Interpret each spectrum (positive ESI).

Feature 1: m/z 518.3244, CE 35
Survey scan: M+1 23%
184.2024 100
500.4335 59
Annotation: Best ion formula, uncertain: C26H49NO7P+. This scan alone may not settle the call. Much of the strong signal is not assigned to this ion. RT 2217 s.

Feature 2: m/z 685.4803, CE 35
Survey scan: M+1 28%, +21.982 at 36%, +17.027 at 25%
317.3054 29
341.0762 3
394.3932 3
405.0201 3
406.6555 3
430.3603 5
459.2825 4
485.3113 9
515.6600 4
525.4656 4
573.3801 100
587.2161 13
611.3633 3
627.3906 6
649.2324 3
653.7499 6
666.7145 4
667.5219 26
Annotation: Best ion formula, uncertain: C38H70O8P+. This scan alone may not settle the call. Much of the strong signal is not assigned to this ion. RT 2226 s.

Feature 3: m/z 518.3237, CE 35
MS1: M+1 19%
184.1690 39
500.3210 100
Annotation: Best ion formula, uncertain: C26H49NO7P+. This scan alone may not settle the call. Much of the strong signal is not assigned to this ion. RT 2248 s.

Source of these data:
Organism listed for the study: Brassica oleracea var. capitata
MS platform: LTQ-FT (Thermo Fisher Scientific)
Sample metadata: tissue: leaf; organism: Brassica oleracea var. capitata; cultivar: Hatukoi
Study: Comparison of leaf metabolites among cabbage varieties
